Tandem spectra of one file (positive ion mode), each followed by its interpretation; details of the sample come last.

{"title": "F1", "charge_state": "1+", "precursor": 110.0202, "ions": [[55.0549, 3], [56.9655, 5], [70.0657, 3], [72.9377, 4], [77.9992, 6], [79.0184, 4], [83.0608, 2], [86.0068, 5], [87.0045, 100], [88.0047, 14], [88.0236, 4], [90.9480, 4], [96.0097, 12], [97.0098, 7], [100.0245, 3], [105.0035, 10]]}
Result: Likely magnesium adduct ion: MgC2H4N3O+. RT 2.9 min.

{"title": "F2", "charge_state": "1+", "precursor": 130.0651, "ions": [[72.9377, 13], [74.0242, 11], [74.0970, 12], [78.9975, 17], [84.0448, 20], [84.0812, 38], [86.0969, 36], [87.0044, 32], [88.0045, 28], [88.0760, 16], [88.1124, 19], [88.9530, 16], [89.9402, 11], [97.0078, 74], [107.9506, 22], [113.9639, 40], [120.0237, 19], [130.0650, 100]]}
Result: Ion formula C9H8N+; adduct and structure open. Possibly formed in the source. Some main peaks are unassigned, so the spectrum may be mixed. RT 3.0 min.

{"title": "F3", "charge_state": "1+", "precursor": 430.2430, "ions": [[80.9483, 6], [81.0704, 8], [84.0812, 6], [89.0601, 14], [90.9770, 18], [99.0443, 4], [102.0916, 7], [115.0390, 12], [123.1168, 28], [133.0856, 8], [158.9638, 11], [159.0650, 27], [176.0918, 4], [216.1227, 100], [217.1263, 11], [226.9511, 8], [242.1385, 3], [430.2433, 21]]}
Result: [M+H]+ of C21H35NO8, probably COC(=O)CCC(=O)OCCN1C(C)(C)CC(OC(=O)CCC(=O)OC)CC1(C)C. RT 2.9 min.
Possible structures for C21H35NO8 [M+H]+ (probability): COC(=O)CCC(=O)OCCN1C(C)(C)CC(OC(=O)CCC(=O)OC)CC1(C)C 0.76; none of these 0.24
Peaks: 430.2433 C21H36NO8+ precursor; 216.1227 C10H18NO4+; 159.0650 C7H11O4+ (piece *CCOC(=O)CCC(=O)OC); 133.0856 C6H13O3+; 123.1168 C9H15+; 115.0390 C5H7O3+ (piece *C(=O)CCC(=O)OC); 102.0916 C5H12NO+; 99.0443 C5H7O2+; 89.0601 C4H9O2+ (piece *CCC(=O)OC); 84.0812 C5H10N+ tetrahydropyridinium (piperidine type); 81.0704 C6H9+

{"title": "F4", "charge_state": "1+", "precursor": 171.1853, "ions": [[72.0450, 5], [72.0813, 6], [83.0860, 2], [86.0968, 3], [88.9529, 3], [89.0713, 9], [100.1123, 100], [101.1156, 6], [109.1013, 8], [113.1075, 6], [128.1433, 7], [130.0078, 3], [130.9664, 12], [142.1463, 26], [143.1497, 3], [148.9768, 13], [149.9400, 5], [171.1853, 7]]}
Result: C10H23N2+; most likely C10H22N2 as [M+H]+. No structure assigned. RT 3.0 min.
Possible structures for C10H22N2 [M+H]+ (probability): N,N,N',N'-tetraethylethene-1,2-diamine, CCN(C=CN(CC)CC)CC 0.17; none of these 0.83
Peaks: 171.1853 C10H23N2+ precursor; 128.1433 C8H18N+; 113.1075 C6H13N2+; 100.1123 C6H14N+; 72.0813 C4H10N+

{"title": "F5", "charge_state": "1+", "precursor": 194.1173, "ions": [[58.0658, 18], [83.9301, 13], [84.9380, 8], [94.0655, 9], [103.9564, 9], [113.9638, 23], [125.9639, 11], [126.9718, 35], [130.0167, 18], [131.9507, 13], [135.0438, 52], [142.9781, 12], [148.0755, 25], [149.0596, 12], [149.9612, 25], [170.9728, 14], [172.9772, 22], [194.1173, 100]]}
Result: C11H16NO2+; most likely C11H15NO2 as [M+H]+. No structure assigned. RT 2.9 min.

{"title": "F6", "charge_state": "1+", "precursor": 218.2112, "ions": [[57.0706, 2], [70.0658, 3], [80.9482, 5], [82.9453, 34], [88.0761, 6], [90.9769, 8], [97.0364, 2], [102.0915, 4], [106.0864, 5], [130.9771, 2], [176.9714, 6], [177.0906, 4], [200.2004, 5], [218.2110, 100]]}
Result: Ion formula C12H28NO2+; adduct and structure open. RT 3.1 min.

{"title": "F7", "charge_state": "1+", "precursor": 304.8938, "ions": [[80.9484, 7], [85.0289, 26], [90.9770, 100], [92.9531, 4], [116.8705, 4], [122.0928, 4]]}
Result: Likely inorganic or metal-containing ion. RT 2.8 min.

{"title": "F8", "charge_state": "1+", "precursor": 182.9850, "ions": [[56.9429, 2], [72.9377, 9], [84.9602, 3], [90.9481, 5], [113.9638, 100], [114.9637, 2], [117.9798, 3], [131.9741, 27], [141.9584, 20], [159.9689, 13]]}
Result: Likely inorganic or metal-containing ion. RT 2.8 min.

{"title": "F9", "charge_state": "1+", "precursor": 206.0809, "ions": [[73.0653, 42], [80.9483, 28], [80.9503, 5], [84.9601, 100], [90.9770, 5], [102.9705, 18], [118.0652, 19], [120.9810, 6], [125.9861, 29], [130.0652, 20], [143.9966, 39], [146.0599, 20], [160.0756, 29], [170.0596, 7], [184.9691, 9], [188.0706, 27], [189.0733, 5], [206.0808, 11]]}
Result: Best ion formula, uncertain: C11H12NO3+. Some main peaks are unassigned, so the spectrum may be mixed. RT 2.8 min.

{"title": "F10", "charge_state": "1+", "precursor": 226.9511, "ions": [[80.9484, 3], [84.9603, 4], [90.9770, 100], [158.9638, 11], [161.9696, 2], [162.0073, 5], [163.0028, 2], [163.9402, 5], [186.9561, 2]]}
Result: Likely inorganic or metal-containing ion. RT 2.9 min.

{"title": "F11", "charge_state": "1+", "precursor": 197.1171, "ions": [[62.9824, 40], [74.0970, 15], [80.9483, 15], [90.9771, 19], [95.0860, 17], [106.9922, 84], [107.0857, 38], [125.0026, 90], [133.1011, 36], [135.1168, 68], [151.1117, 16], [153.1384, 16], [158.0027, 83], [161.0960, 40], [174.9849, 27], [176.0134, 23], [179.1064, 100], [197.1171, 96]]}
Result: [M+H]+ of C11H16O3, probably Loliolide, CC1(C)CC(O)CC2(C)OC(=O)C=C12. RT 2.8 min.

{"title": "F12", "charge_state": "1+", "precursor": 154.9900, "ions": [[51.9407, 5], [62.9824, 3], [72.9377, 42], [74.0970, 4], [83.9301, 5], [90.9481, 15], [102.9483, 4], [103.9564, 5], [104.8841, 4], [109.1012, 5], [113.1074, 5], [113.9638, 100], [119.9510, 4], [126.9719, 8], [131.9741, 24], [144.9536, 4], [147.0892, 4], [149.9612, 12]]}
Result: Likely inorganic or metal-containing ion. RT 2.8 min.

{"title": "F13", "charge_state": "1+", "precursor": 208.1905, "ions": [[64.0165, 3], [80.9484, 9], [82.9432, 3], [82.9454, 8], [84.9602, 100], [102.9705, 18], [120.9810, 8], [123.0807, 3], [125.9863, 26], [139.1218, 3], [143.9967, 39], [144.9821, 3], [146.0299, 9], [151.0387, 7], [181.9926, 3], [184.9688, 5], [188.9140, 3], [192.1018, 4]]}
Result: Best ion formula, uncertain: C10H26NO3+. Another ion of the same compound would help confirm this. Some main peaks are unassigned, so the spectrum may be mixed. RT 2.8 min.

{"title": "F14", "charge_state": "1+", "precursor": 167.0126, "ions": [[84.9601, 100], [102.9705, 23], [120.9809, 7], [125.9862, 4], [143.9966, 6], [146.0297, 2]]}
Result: Likely inorganic or metal-containing ion. RT 2.9 min.

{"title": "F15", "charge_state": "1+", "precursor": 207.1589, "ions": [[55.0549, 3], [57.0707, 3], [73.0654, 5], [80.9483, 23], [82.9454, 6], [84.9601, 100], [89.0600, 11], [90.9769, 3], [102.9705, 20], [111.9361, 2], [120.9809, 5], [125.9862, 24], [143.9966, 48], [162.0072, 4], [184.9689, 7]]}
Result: Best ion formula, uncertain: C10H23O4+. This spectrum alone may not be enough to confirm it. Some main peaks are unassigned, so the spectrum may be mixed. RT 3.0 min.

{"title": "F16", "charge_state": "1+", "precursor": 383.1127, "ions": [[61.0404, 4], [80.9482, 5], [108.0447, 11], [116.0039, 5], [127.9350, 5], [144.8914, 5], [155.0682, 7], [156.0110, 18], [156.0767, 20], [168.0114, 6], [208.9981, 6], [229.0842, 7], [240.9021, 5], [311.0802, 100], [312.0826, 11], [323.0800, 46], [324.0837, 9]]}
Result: Formula candidates: C19H19ClF3N2O+ 0.52; C14H19N6O5S+ 0.40. If right, neutral C19H18ClF3N2O, [M+H]+. Under C19H19ClF3N2O+: peaks explained: 323.0800 C18H15ClF3+, 311.0802 C17H15ClF3+, 229.0842 C12H12F3O+, 208.9981 C8H5ClF3O+, 155.0682 C6H10F3O+, 108.0447 C6H6NO+. RT 3.0 min.

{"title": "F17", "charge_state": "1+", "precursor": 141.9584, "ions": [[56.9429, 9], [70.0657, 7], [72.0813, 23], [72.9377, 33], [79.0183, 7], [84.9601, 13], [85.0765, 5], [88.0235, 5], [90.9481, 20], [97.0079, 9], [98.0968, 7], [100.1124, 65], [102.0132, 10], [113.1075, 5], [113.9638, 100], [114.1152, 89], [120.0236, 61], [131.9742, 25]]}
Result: Likely iron adduct ion: FeC3H4NO2+. RT 3.0 min.

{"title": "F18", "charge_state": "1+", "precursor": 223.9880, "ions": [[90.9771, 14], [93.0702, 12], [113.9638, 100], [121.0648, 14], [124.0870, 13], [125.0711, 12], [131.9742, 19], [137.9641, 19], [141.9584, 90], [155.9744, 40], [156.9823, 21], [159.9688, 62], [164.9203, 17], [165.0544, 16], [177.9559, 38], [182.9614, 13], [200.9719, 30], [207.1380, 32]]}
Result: Likely inorganic or metal-containing ion. RT 2.9 min.

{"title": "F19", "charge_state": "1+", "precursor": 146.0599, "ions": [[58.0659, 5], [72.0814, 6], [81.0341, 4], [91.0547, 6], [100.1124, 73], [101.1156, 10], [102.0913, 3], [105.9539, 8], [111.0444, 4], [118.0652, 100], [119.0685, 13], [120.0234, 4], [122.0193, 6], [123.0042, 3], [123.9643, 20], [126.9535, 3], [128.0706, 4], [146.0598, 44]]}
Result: Ion formula C9H8NO+; adduct and structure open. RT 2.9 min.

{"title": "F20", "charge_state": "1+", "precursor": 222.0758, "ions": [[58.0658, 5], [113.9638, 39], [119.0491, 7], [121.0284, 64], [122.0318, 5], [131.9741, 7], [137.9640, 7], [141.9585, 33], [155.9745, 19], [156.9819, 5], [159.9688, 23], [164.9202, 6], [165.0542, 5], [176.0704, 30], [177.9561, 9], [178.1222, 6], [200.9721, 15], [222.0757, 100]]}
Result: Best ion formula, uncertain: C11H12NO4+. RT 2.8 min.

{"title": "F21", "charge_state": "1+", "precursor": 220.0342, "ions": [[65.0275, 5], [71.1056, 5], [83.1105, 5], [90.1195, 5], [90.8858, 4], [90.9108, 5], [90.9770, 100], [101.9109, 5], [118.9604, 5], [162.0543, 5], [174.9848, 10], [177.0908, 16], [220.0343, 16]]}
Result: Likely inorganic or metal-containing ion. RT 3.1 min.

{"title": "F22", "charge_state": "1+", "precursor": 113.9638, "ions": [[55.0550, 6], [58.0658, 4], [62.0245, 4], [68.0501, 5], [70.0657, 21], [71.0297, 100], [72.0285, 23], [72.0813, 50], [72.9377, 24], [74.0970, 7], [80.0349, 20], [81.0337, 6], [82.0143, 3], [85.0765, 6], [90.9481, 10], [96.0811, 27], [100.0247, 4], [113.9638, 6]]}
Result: No annotation. RT 2.9 min.

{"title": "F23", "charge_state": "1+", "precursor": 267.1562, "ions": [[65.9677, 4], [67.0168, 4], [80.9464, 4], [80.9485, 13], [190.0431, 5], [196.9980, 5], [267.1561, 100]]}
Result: Best ion formula, uncertain: C13H24NaO4+. Another ion of the same compound would help confirm this. RT 2.8 min.

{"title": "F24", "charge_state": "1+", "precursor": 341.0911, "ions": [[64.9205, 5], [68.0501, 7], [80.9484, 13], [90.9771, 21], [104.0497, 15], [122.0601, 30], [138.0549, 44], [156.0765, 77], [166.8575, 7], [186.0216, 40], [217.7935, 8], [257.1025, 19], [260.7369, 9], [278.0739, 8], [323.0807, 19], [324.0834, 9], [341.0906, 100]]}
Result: Best ion formula, uncertain: C13H17N4O5S+. RT 3.1 min.
Peaks: 341.0906 C13H17N4O5S+ precursor; 323.0807 C13H15N4O4S+; 257.1025 C13H13N4O2+; 186.0216 C7H8NO3S+; 156.0765 C6H10N3O2+; 138.0549 C7H8NO2+; 122.0601 C7H8NO+; 104.0497 C7H6N+; 68.0501 C4H6N+

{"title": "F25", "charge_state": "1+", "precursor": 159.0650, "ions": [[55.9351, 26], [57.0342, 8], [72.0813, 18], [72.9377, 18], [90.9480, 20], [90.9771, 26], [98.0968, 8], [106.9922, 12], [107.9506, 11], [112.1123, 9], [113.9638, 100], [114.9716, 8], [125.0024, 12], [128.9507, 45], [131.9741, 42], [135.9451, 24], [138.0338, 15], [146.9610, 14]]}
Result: Best ion formula, uncertain: C7H11O4+. Possibly formed in the source. Some main peaks are unassigned, so the spectrum may be mixed. RT 2.9 min.

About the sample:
Source: Homo sapiens
Mass spectrometer: Q Exactive
This injection: material: blood plasma
Study: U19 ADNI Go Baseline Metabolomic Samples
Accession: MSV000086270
